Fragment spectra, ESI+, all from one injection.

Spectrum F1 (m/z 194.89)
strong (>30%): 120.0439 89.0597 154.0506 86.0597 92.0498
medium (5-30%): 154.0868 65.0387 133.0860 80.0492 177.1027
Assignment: Formula: undetermined. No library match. tR 414 s.

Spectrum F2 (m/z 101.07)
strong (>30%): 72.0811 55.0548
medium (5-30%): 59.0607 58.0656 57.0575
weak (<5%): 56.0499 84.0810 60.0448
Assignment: Fragments with one fitting formula: 59.0607 C2H7N2+, 58.0656 C3H8N+. Formula: undetermined. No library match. tR 419 s.

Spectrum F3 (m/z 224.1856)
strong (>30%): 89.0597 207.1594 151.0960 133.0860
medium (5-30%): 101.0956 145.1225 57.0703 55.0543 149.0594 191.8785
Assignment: Formula: undetermined. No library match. tR 418 s.

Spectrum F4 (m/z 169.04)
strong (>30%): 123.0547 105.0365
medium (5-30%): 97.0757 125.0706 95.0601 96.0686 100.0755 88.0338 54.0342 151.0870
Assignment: Fragments with one fitting formula: 95.0601 C5H7N2+. Formula: undetermined. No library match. tR 416 s.

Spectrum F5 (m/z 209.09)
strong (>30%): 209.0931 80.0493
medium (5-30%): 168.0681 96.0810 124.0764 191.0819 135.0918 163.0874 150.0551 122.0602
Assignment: Fragments with one fitting formula: 96.0810 C6H10N+, 80.0493 C5H6N+. Formula: undetermined. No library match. tR 419 s.

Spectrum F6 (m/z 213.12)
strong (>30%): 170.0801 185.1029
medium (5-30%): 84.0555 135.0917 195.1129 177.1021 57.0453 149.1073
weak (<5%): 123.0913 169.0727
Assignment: Formula: undetermined. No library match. tR 418 s.

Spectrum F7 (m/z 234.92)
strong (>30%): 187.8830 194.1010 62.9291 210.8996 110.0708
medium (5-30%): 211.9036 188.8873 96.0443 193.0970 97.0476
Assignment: Likely inorganic or metal-containing ion. This scan alone may not settle the call. Estimated probability 0.78. tR 417 s.

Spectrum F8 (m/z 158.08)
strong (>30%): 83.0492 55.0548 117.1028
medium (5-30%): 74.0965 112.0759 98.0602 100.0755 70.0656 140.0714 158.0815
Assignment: Fragments with one fitting formula: 112.0759 C6H10NO+, 100.0755 C5H10NO+, 98.0602 C5H8NO+, 83.0492 C5H7O+, 74.0965 C4H12N+, 70.0656 C4H8N+. Formula: undetermined. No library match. tR 414 s.

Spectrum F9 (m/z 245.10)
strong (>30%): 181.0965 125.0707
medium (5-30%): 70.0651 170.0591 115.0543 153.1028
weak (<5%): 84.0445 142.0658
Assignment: Fragments with one fitting formula: 125.0707 C6H9N2O+, 115.0543 C9H7+, 70.0651 C4H8N+. Formula: undetermined. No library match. tR 417 s.

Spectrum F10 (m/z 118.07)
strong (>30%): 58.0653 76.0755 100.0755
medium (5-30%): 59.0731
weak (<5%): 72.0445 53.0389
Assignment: Fragments with one fitting formula: 58.0653 C3H8N+. Formula: undetermined. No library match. tR 415 s.

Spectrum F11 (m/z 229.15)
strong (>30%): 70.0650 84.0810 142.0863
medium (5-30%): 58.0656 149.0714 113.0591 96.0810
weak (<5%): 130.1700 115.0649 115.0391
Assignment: Fragments with one fitting formula: 96.0810 C6H10N+, 84.0810 C5H10N+, 70.0650 C4H8N+, 58.0656 C3H8N+. Formula: undetermined. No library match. tR 420 s.

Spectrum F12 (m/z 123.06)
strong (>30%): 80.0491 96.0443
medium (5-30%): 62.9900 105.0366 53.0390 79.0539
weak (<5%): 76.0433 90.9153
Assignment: Formula: undetermined. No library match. tR 420 s.

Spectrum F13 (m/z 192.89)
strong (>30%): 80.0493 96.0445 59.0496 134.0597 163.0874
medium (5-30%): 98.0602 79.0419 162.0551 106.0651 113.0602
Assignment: Formula: undetermined. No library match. tR 414 s.

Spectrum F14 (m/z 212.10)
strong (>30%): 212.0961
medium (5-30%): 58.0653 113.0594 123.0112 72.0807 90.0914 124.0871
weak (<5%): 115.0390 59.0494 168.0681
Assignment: Fragments with one fitting formula: 115.0390 C5H7O3+, 113.0594 C6H9O2+, 90.0914 C4H12NO+, 72.0807 C4H10N+, 59.0494 C3H7O+, 58.0653 C3H8N+. Formula: undetermined. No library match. tR 418 s.

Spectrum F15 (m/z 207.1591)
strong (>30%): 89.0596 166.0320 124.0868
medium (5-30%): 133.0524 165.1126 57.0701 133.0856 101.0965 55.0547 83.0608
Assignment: Fragments with one fitting formula: 165.1126 C7H17O4+, 133.0856 C6H13O3+, 124.0868 C6H10N3+, 101.0965 C6H13O+, 89.0596 C4H9O2+, 83.0608 C4H7N2+, 57.0701 C4H9+. Formula: undetermined. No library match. tR 420 s.

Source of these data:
Species: Homo sapiens
MS platform: Q Exactive
Method: pHILIC, Q Exactive, positive mode MS/MS
Material: urine
Smoking: Smoker
Clinical group: resistant hypertension patients
Extract: chloroform/methanol/water (1:3:1)
Dataset: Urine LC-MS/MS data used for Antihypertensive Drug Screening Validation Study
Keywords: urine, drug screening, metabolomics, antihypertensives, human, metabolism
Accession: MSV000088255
